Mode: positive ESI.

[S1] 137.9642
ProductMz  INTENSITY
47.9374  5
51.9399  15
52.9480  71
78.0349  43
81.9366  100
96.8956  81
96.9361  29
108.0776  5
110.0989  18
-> Reads as inorganic or metal-containing ion.

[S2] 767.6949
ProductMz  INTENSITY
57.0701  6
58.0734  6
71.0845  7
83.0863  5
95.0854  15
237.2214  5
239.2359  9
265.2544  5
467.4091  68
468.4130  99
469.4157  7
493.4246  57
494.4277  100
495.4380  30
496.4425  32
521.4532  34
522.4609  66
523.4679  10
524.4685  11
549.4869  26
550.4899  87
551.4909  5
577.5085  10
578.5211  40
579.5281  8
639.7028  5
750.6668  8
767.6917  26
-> Small ions: 95.0854 C7H11+, 57.0701 C4H9+.

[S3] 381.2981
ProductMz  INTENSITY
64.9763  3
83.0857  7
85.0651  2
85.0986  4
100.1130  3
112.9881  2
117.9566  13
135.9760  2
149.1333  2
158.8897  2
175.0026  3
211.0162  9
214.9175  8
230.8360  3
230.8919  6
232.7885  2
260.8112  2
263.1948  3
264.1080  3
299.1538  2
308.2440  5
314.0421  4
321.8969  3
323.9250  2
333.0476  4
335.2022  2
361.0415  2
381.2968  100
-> Small ions: 85.0651 C5H9O+, 83.0857 C6H11+.

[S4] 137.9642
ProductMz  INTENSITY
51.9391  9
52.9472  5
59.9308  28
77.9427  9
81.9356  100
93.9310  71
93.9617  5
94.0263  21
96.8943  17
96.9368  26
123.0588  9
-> Reads as inorganic or metal-containing ion.

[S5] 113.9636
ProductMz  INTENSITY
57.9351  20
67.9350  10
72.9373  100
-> Reads as inorganic or metal-containing ion.

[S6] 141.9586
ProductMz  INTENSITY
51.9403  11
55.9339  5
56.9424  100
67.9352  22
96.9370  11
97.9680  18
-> Reads as inorganic or metal-containing ion.

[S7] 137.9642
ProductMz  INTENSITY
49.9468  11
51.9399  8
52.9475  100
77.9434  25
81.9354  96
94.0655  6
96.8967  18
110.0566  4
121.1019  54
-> Reads as inorganic or metal-containing ion.

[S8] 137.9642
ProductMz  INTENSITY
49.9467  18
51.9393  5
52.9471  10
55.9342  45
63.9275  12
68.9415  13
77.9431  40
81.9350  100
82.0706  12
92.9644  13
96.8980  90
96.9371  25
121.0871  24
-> Reads as inorganic or metal-containing ion.

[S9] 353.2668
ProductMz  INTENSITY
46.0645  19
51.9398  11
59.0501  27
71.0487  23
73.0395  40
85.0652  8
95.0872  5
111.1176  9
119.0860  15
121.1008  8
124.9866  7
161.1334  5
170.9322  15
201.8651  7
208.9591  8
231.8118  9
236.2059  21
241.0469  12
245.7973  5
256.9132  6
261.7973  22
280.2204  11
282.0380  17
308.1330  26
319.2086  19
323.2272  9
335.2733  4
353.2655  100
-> Small ions: 121.1008 C9H13+, 85.0652 C5H9O+, 73.0395 C2H5N2O+, 71.0487 C4H7O+.

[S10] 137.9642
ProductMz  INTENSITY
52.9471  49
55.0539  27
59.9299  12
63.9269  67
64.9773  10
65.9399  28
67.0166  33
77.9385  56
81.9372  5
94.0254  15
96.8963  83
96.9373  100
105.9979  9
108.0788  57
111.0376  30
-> Reads as inorganic or metal-containing ion.

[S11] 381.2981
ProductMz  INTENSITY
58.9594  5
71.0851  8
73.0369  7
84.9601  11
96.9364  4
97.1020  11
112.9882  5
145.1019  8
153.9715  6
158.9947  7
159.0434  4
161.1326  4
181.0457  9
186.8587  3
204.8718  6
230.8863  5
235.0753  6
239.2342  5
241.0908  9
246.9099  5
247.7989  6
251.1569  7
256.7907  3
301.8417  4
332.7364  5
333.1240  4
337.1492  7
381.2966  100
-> Small ions: 161.1326 C12H17+, 71.0851 C5H11+.

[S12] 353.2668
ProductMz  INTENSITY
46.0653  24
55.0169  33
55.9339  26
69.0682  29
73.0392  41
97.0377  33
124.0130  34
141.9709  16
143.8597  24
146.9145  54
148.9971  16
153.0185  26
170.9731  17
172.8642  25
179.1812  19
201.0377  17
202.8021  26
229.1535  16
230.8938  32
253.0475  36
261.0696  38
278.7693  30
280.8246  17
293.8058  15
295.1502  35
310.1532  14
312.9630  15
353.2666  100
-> Small ions: 73.0392 C2H5N2O+, 46.0653 C2H8N+.

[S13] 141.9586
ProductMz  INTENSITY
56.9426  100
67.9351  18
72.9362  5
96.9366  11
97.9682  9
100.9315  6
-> Reads as inorganic or metal-containing ion.

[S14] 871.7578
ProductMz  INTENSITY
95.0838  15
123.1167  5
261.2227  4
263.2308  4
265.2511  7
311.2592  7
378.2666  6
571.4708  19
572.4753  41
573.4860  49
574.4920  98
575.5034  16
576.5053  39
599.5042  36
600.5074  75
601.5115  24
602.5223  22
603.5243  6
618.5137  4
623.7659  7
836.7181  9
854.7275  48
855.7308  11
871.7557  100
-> Ion formula C55H100NO6+; adduct and structure open. The selected precursor is its M+1 isotope peak.

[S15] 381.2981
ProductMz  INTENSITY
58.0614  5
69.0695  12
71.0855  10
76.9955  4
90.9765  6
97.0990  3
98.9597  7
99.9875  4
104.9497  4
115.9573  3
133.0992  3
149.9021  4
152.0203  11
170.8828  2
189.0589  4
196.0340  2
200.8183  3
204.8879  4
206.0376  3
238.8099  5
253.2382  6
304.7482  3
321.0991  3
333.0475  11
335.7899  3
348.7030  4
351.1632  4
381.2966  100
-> Small ions: 71.0855 C5H11+, 69.0695 C5H9+.

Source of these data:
Organism or sample type: Homo sapiens
Instrument: 6545 Q-TOF LC/MS
Dose: 10 uL injection
Title: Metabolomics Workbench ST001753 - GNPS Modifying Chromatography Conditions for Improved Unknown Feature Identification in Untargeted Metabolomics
Keywords: GNPS
